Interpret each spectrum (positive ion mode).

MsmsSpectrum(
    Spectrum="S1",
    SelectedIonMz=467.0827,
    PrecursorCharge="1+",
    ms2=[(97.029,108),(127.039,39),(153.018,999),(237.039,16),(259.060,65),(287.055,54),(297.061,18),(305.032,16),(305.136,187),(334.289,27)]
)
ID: Likely formula C20H20O14 ([M+H-H2O]+, ion C20H19O13+). Elutes at 3.2 min.
Candidates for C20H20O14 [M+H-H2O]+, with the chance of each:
  O=C(OCC1OC(OC(=O)c2cc(O)c(O)c(O)c2)C(O)C(O)C1O)c1cc(O)c(O)c(O)c1 (30%)
  Hamamelitannin, O=C(OCC1OC(O)C(O)(COC(=O)c2cc(O)c(O)c(O)c2)C1O)c1cc(O)c(O)c(O)c1 (4%)
  none of these (66%)
Assigned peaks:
  97.029 C5H5O2+
  153.018 C7H5O4+
  259.060 C14H11O5+
  287.055 C15H11O6+

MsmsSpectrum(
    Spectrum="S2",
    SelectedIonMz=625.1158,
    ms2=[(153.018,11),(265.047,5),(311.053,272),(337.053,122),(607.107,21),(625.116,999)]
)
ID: Tentatively O=C(OCC1OC(Oc2cc(O)c3c(c2)OC(c2cc(O)cc(O)c2)CC3=O)C(O)C(O)C1O)c1cc(O)c(O)c(O)c1 or a related isomer (C28H26O15, [M+Na]+). Elutes at 4.4 min.
Candidates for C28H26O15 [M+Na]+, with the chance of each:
  O=C(OCC1OC(Oc2cc(O)c3c(c2)OC(c2cc(O)cc(O)c2)CC3=O)C(O)C(O)C1O)c1cc(O)c(O)c(O)c1 (13%)
  Eriodictyol 7-(6-galloylglucoside), O=C(OCC1OC(Oc2cc(O)c3c(c2)OC(c2ccc(O)c(O)c2)CC3=O)C(O)C(O)C1O)c1cc(O)c(O)c(O)c1 (5%)
  none of these (82%)
Assigned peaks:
  311.053 C15H12NaO6+
  337.053 C13H14NaO9+
  607.107 C28H24NaO14+ (H2O lost)
  625.116 C28H26NaO15+ (precursor)

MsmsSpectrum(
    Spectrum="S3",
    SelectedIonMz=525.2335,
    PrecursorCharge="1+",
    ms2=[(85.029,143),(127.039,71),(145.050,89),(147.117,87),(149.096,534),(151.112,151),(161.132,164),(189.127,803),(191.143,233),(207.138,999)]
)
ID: Best ion formula, uncertain: C26H37O11+. Elutes at 4.0 min.
Assigned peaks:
  85.029 C4H5O2+
  127.039 C6H7O3+
  145.050 C6H9O4+
  147.117 C11H15+
  149.096 C10H13O+
  151.112 C10H15O+
  161.132 C12H17+
  189.127 C13H17O+
  191.143 C13H19O+
  207.138 C13H19O2+

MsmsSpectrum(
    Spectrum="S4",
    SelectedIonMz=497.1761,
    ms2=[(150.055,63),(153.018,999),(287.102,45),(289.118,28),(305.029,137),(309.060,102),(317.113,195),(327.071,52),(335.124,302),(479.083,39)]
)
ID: Best ion formula, uncertain: C22H29N2O11+. A better scan would help confirm this. Elutes at 3.6 min.
Assigned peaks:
  150.055 C8H8NO2+
  153.018 C7H5O4+
  287.102 C15H15N2O4+
  305.029 C14H9O8+
  309.060 C14H13O8+
  317.113 C16H17N2O5+
  327.071 C14H15O9+
  335.124 C16H19N2O6+

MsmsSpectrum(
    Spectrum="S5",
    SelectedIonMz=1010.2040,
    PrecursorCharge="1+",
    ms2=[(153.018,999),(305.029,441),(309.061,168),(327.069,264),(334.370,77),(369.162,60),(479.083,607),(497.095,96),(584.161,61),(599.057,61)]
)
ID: Best ion formula, uncertain: C42H44NO28+. Elutes at 3.5 min.
Assigned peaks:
  153.018 C7H5O4+
  305.029 C14H9O8+
  309.061 C14H13O8+
  479.083 C21H19O13+
  584.161 C25H30NO15+
  599.057 C16H23O24+

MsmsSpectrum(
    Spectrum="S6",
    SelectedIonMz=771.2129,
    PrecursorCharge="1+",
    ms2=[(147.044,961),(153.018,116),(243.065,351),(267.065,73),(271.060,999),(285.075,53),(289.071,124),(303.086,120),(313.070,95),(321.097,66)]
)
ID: Best ion formula, uncertain: C37H39O18+. Elutes at 4.2 min.
Assigned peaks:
  147.044 C9H7O2+
  153.018 C7H5O4+
  243.065 C14H11O4+
  267.065 C16H11O4+
  271.060 C15H11O5+
  285.075 C16H13O5+
  289.071 C15H13O6+
  303.086 C16H15O6+
  313.070 C17H13O6+
  321.097 C16H17O7+

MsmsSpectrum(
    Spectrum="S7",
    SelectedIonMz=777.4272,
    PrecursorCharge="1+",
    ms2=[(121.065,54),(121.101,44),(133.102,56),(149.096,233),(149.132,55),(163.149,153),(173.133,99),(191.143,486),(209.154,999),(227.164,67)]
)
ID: Best ion formula, uncertain: C38H65O16+. Another ion of the same compound would help confirm this. Elutes at 4.2 min.
Assigned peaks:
  121.065 C8H9O+
  121.101 C9H13+
  133.102 C10H13+
  149.096 C10H13O+
  149.132 C11H17+
  163.149 C12H19+
  173.133 C13H17+
  191.143 C13H19O+
  209.154 C13H21O2+
  227.164 C13H23O3+

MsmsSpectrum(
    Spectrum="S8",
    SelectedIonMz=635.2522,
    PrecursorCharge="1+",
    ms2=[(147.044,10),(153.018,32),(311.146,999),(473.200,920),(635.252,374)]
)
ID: Best ion formula, uncertain: C26H44NaO16+. Elutes at 4.0 min.
Assigned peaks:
  311.146 C14H24NaO6+
  473.200 C20H34NaO11+
  635.252 C26H44NaO16+ (precursor)

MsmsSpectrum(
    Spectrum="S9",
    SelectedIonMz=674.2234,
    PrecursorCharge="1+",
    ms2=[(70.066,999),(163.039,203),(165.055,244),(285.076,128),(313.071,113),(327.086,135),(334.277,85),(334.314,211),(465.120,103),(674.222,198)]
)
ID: Candidate ion formulas, none certain: C36H36NO12+ (63% of fragment height). Assuming C36H36NO12+: fragment formulas: 465.120 C25H21O9+, 327.086 C18H15O6+, 313.071 C17H13O6+, 285.076 C16H13O5+, 165.055 C9H9O3+, 163.039 C9H7O3+, 70.066 C4H8N+. Elutes at 3.2 min.

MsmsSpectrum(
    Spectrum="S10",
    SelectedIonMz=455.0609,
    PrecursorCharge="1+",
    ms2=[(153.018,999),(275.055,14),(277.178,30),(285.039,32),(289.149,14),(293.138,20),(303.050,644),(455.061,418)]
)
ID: Tentatively O=C(Oc1cc(-c2oc3cc(O)cc(O)c3c(=O)c2O)ccc1O)c1cc(O)c(O)c(O)c1 or a related isomer (C22H14O11, [M+H]+). Elutes at 4.6 min.
Candidates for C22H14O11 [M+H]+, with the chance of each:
  O=C(Oc1c(-c2ccc(O)c(O)c2)oc2cc(O)cc(O)c2c1=O)c1cc(O)c(O)c(O)c1 (10%)
  O=C(Oc1cc(-c2oc3cc(O)cc(O)c3c(=O)c2O)ccc1O)c1cc(O)c(O)c(O)c1 (5%)
  O=C(Oc1cc(O)c2c(=O)c(O)c(-c3ccc(O)c(O)c3)oc2c1)c1cc(O)c(O)c(O)c1 (4%)
  O=C(Oc1c(-c2ccc(O)c(O)c2)oc2cc(O)cc(O)c2c1=O)c1c(O)cc(O)cc1O (3%)
  none of these (78%)
Assigned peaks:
  153.018 C7H5O4+
  303.050 C15H11O7+
  455.061 C22H15O11+ (precursor)

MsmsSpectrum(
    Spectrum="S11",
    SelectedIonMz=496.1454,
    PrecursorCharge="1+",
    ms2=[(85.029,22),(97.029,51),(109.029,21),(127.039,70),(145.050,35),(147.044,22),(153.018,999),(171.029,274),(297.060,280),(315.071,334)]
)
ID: Tentatively O=C(O)C=Cc1ccc(OC2OC(COC(=O)c3cc(O)c(O)c(O)c3)C(O)C(O)C2O)cc1 or a related isomer (C22H22O12, [M+NH4]+). Elutes at 4.3 min.
Candidates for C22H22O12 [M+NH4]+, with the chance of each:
  O=C(O)C=Cc1ccc(OC2OC(COC(=O)c3cc(O)c(O)c(O)c3)C(O)C(O)C2O)cc1 (34%)
  none of these (66%)
Assigned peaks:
  97.029 C5H5O2+
  127.039 C6H7O3+
  153.018 C7H5O4+
  171.029 C7H7O5+
  297.060 C13H13O8+
  315.071 C13H15O9+

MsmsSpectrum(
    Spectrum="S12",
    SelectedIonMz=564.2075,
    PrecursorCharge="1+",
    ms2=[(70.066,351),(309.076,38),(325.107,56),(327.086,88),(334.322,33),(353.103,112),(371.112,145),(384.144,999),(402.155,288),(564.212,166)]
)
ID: Best ion formula, uncertain: C27H34NO12+. Elutes at 3.4 min.
Assigned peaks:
  70.066 C4H8N+
  325.107 C19H17O5+
  327.086 C18H15O6+
  353.103 C20H17O6+
  371.112 C20H19O7+
  384.144 C21H22NO6+
  402.155 C21H24NO7+
  564.212 C27H34NO12+ (precursor)

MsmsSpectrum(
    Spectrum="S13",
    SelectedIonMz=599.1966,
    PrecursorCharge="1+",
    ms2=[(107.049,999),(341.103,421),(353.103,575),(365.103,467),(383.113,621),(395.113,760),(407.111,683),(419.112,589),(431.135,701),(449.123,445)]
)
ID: [M+H]+ of C27H34O15; best candidate, uncertain: Phloretin + C-Hex, C-Hex, O=C(CCc1ccc(O)cc1)c1c(O)c(C2OC(CO)C(O)C(O)C2O)c(O)c(C2OC(CO)C(O)C(O)C2O)c1O. Class: Linear 1,3-diarylpropanoids. Elutes at 4.4 min.
Candidates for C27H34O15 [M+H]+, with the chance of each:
  Phloretin + C-Hex, C-Hex, O=C(CCc1ccc(O)cc1)c1c(O)c(C2OC(CO)C(O)C(O)C2O)c(O)c(C2OC(CO)C(O)C(O)C2O)c1O (52%)
  O=C(CCc1cc(C2OC(CO)C(O)C(O)C2O)c(O)c(C2OC(CO)C(O)C(O)C2O)c1)c1c(O)cc(O)cc1O (3%)
  none of these (45%)
Assigned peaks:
  107.049 C7H7O+
  341.103 C19H17O6+
  419.112 C24H19O7+
  431.135 C22H23O9+
  449.123 C25H21O8+

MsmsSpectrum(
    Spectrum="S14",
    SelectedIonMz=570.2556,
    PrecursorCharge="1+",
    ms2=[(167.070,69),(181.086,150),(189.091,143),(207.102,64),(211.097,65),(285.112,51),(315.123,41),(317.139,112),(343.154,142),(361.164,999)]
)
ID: Tentatively COc1cc(C2Oc3c(OC)cc(CCCO)cc3C2COC2OC(CO)C(O)C(O)C2O)cc(OC)c1O or a related isomer (C27H36O12, [M+NH4]+). Class: 2-arylbenzofuran flavonoids. Elutes at 4.6 min.
Assigned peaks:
  167.070 C9H11O3+
  181.086 C10H13O3+
  189.091 C12H13O2+
  207.102 C12H15O3+
  211.097 C11H15O4+
  285.112 C17H17O4+
  315.123 C18H19O5+
  317.139 C18H21O5+
  343.154 C20H23O5+
  361.164 C20H25O6+

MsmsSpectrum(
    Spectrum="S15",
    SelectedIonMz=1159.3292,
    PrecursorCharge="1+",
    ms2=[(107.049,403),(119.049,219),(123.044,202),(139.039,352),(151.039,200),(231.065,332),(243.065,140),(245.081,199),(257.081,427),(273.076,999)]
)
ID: Best ion formula, uncertain: C57H59O26+. Elutes at 3.6 min.
Assigned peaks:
  107.049 C7H7O+
  119.049 C8H7O+
  123.044 C7H7O2+
  139.039 C7H7O3+
  151.039 C8H7O3+
  231.065 C13H11O4+
  243.065 C14H11O4+
  245.081 C14H13O4+
  257.081 C15H13O4+
  273.076 C15H13O5+

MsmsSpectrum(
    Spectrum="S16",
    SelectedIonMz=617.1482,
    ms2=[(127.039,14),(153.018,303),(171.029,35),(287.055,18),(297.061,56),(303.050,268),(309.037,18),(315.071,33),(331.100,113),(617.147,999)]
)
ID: Tentatively kaempferol-3-O-rutinoside, CC1OC(OCC2OC(Oc3c(-c4ccc(O)cc4)oc4cc(O)cc(O)c4c3=O)C(O)C(O)C2O)C(O)C(O)C1O or a related isomer (C27H30O15, [M+Na]+). Class: Flavonoids. Elutes at 4.6 min.
Candidates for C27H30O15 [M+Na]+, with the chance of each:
  kaempferol-3-O-rutinoside, CC1OC(OCC2OC(Oc3c(-c4ccc(O)cc4)oc4cc(O)cc(O)c4c3=O)C(O)C(O)C2O)C(O)C(O)C1O (64%)
  Kaempferol-7-O-neohesperidoside, CC1OC(OC2C(Oc3c(-c4ccc(O)cc4)oc4cc(O)cc(O)c4c3=O)OC(CO)C(O)C2O)C(O)C(O)C1O (5%)
  none of these (31%)
Assigned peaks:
  127.039 C6H7O3+
  153.018 C7H5O4+
  171.029 C7H7O5+
  287.055 C15H11O6+
  297.061 C13H13O8+
  303.050 C15H11O7+
  309.037 C15H10NaO6+
  315.071 C13H15O9+
  331.100 C12H20NaO9+
  617.147 C27H30NaO15+ (precursor)

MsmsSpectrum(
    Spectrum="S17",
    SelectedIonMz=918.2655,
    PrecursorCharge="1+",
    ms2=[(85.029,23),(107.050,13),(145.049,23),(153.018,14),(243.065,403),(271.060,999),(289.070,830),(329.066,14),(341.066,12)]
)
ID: Likely formula C42H44O22 ([M+NH4]+, ion C42H48NO22+). Elutes at 4.1 min.
Assigned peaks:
  243.065 C14H11O4+
  271.060 C15H11O5+
  289.070 C15H13O6+

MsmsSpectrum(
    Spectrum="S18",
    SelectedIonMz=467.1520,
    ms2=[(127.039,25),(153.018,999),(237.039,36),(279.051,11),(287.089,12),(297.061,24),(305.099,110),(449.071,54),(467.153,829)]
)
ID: Likely formula C20H28O11 ([M+Na]+, ion C20H28NaO11+). Elutes at 4.0 min.
Assigned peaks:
  153.018 C7H5O4+
  305.099 C14H18NaO6+
  467.153 C20H28NaO11+ (precursor)

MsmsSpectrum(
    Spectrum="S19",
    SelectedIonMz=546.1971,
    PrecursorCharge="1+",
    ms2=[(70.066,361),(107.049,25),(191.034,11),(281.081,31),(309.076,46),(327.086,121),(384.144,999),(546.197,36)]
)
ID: Likely formula C27H31NO11 ([M+H]+, ion C27H32NO11+). Elutes at 3.4 min.
Assigned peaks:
  70.066 C4H8N+
  309.076 C18H13O5+
  327.086 C18H15O6+
  384.144 C21H22NO6+
  546.197 C27H32NO11+ (precursor)

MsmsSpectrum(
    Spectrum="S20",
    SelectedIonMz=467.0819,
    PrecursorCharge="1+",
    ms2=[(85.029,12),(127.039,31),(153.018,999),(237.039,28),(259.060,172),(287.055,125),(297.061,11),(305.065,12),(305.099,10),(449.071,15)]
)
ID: Likely formula C20H18O13 ([M+H]+, ion C20H19O13+). Elutes at 3.7 min.
Assigned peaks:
  153.018 C7H5O4+
  259.060 C14H11O5+
  287.055 C15H11O6+

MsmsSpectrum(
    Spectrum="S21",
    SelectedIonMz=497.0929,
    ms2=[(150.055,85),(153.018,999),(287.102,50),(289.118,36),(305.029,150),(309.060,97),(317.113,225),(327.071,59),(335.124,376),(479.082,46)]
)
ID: Likely 3,4-di-O-galloylquinic acid, O=C(OC1CC(O)(C(=O)O)CC(O)C1OC(=O)c1cc(O)c(O)c(O)c1)c1cc(O)c(O)c(O)c1 or a close isomer (C21H20O14, [M+H]+). Elutes at 3.6 min.
Candidates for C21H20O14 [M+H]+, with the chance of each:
  3,4-di-O-galloylquinic acid, O=C(OC1CC(O)(C(=O)O)CC(O)C1OC(=O)c1cc(O)c(O)c(O)c1)c1cc(O)c(O)c(O)c1 (15%)
  O=C(OC1CC(O)(C(=O)O)CC(OC(=O)c2cc(O)c(O)c(O)c2)C1O)c1cc(O)c(O)c(O)c1 (5%)
  none of these (80%)
Assigned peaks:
  153.018 C7H5O4+
  305.029 C14H9O8+
  309.060 C14H13O8+
  327.071 C14H15O9+
  479.082 C21H19O13+ (H2O lost)

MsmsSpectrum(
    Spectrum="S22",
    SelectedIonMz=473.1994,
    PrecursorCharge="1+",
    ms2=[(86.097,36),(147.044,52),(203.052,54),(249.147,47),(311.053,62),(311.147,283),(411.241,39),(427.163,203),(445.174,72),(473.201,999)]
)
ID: Losses from the precursor: C6H10O5 to 311.147. By mass alone: 86.097 C5H12N+. Elutes at 4.4 min.

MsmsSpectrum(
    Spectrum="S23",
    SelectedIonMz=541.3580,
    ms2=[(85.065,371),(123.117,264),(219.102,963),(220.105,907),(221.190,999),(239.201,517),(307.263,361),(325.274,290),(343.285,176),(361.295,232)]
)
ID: Best ion formula, uncertain: C26H53O11+. Elutes at 4.4 min.
Assigned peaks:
  85.065 C5H9O+
  123.117 C9H15+
  219.102 C13H15O3+
  221.190 C15H25O+
  239.201 C15H27O2+
  343.285 C20H39O4+
  361.295 C20H41O5+

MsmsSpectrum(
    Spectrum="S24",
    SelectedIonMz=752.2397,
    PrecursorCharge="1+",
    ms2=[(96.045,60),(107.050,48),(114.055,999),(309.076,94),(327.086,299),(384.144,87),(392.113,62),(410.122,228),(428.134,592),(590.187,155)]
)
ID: Best ion formula, uncertain: C34H42NO18+. Elutes at 3.7 min.
Assigned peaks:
  96.045 C5H6NO+
  107.050 C7H7O+
  114.055 C5H8NO2+
  309.076 C18H13O5+
  327.086 C18H15O6+
  384.144 C21H22NO6+
  392.113 C22H18NO6+
  410.122 C22H20NO7+
  428.134 C22H22NO8+
  590.187 C28H32NO13+

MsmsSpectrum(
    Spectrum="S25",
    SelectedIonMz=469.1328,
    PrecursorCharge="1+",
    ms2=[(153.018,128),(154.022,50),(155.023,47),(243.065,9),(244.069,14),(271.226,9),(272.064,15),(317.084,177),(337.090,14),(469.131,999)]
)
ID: Best ion formula, uncertain: C19H26NaO12+. A better scan would help confirm this. Elutes at 3.9 min.
Candidates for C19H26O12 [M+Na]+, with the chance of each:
  COC(=O)c1ccc(OC2OC(CO)C(O)C(O)C2OC2OCC(O)(CO)C2O)cc1 (10%)
  Gaultherin, COC(=O)c1ccccc1OC1OC(COC2OCC(O)C(O)C2O)C(O)C(O)C1O (4%)
  Bungeiside D, CC(=O)c1ccc(OC2OC(COC3OCC(O)C(O)C3O)C(O)C(O)C2O)cc1O (3%)
  Cinnacasolide A, COC(=O)c1cccc(OC2OC(COC3OCC(O)(CO)C3O)C(O)C(O)C2O)c1 (3%)
  none of these (80%)
Assigned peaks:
  153.018 C7H5O4+
  243.065 C14H11O4+
  317.084 C11H18NaO9+
  337.090 C14H18NaO8+
  469.131 C19H26NaO12+ (precursor)

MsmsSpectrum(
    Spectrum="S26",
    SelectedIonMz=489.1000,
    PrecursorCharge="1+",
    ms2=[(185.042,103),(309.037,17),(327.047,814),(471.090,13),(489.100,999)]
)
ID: Tentatively Taxifolin 7-glucoside, O=C1c2c(O)cc(OC3OC(CO)C(O)C(O)C3O)cc2OC(c2ccc(O)c(O)c2)C1O or a related isomer (C21H22O12, [M+Na]+). Class: Flavonoids. Elutes at 3.7 min.
Assigned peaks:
  185.042 C6H10NaO5+
  327.047 C15H12NaO7+
  489.100 C21H22NaO12+ (precursor)

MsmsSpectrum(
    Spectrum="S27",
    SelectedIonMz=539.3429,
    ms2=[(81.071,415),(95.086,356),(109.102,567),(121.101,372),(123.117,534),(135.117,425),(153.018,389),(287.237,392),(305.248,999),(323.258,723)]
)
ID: Best ion formula, uncertain: C26H51O11+. Another ion of the same compound would help confirm this. Elutes at 4.5 min.
Assigned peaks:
  81.071 C6H9+
  95.086 C7H11+
  109.102 C8H13+
  121.101 C9H13+
  123.117 C9H15+
  135.117 C10H15+
  153.018 C7H5O4+
  287.237 C20H31O+

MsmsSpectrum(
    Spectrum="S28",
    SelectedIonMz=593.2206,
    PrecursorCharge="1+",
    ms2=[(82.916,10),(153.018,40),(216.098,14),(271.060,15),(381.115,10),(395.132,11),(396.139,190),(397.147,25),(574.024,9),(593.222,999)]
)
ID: Best ion formula, uncertain: C27H38NaO13+. Elutes at 4.5 min.
Assigned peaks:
  153.018 C7H5O4+
  271.060 C15H11O5+
  381.115 C16H22NaO9+
  395.132 C17H24NaO9+
  396.139 C17H25NaO9+•
  397.147 C17H26NaO9+
  593.222 C27H38NaO13+ (precursor)

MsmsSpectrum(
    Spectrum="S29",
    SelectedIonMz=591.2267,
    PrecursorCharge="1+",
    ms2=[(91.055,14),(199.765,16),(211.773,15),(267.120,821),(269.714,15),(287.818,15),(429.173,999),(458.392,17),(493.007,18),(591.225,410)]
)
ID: Best ion formula, uncertain: C24H40NaO15+. Elutes at 4.0 min.
Assigned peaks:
  267.120 C12H20NaO5+
  429.173 C18H30NaO10+
  591.225 C24H40NaO15+ (precursor)

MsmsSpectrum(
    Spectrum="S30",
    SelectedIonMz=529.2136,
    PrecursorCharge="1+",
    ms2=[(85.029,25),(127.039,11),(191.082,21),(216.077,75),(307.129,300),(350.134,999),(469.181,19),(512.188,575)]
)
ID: Likely formula C22H29N3O11 ([M+NH4]+, ion C22H33N4O11+). Elutes at 4.4 min.
Assigned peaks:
  216.077 C11H10N3O2+
  307.129 C15H19N2O5+
  350.134 C16H20N3O6+
  512.188 C22H30N3O11+ (NH3 lost)

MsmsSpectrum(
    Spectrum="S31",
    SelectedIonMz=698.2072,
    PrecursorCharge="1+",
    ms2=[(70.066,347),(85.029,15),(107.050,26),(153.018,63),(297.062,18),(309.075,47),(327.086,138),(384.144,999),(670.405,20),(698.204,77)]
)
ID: By mass alone: 70.066 C4H8N+. Possible markers: 70.066 (proline immonium). Candidate ion formulas, none certain: C32H37NNaO15+ (87% of fragment height). Elutes at 3.8 min.

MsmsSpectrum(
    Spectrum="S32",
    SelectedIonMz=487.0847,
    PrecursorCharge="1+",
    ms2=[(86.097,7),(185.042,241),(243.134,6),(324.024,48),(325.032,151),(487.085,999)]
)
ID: Tentatively Hyperoside, O=c1c(OC2OC(CO)C(O)C(O)C2O)c(-c2ccc(O)c(O)c2)oc2cc(O)cc(O)c12 or a related isomer (C21H20O12, [M+Na]+). Class: Flavonoids. Elutes at 4.5 min.
Candidates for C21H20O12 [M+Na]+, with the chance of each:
  Hyperoside, O=c1c(OC2OC(CO)C(O)C(O)C2O)c(-c2ccc(O)c(O)c2)oc2cc(O)cc(O)c12 (65%)
  Isoquercitroside, O=c1c(OC2OC(C(O)CO)C(O)C2O)c(-c2ccc(O)c(O)c2)oc2cc(O)cc(O)c12 (8%)
  none of these (27%)
Assigned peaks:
  185.042 C6H10NaO5+
  324.024 C15H9NaO7+•
  325.032 C15H10NaO7+
  487.085 C21H20NaO12+ (precursor)

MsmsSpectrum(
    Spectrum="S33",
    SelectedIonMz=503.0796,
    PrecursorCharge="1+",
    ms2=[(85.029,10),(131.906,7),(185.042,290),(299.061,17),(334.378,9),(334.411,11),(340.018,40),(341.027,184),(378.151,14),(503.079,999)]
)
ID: Tentatively Myricetin-3-O-galactoside, O=c1c(OC2OC(CO)C(O)C(O)C2O)c(-c2cc(O)c(O)c(O)c2)oc2cc(O)cc(O)c12 or a related isomer (C21H20O13, [M+Na]+). Class: Flavonoids. Elutes at 4.2 min.
Candidates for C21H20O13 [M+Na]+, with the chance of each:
  Myricetin-3-O-galactoside, O=c1c(OC2OC(CO)C(O)C(O)C2O)c(-c2cc(O)c(O)c(O)c2)oc2cc(O)cc(O)c12 (64%)
  none of these (36%)
Assigned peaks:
  185.042 C6H10NaO5+
  299.061 C9H15O11+
  340.018 C15H9NaO8+•
  341.027 C15H10NaO8+
  503.079 C21H20NaO13+ (precursor)

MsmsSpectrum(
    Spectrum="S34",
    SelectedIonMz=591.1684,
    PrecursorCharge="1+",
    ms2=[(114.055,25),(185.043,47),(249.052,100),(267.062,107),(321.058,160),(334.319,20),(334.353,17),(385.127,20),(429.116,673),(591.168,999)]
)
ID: Tentatively O=C(OCc1ccccc1)c1c(OC2OC(CO)C(O)C(O)C2O)cccc1OC1OC(CO)C(O)C(O)C1O or a related isomer (C26H32O14, [M+Na]+). Class: Organooxygen compounds. Elutes at 3.6 min.
Candidates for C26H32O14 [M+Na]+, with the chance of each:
  O=C(OCc1ccccc1)c1c(OC2OC(CO)C(O)C(O)C2O)cccc1OC1OC(CO)C(O)C(O)C1O (12%)
  O=C(OCc1ccccc1)c1cccc(OC2OC(CO)C(O)C(O)C2O)c1OC1OC(CO)C(O)C(O)C1O (11%)
  none of these (77%)
Assigned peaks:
  185.043 C6H10NaO5+
  249.052 C14H10NaO3+
  267.062 C14H12NaO4+
  321.058 C13H14NaO8+
  429.116 C20H22NaO9+
  591.168 C26H32NaO14+ (precursor)

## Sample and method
Organism: Rhus copallinum
Instrument: Orbitrap Fusion
Material: leaf
Setting: botanical garden, adult live plants
Data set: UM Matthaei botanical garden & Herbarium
Keywords: Plant peptides
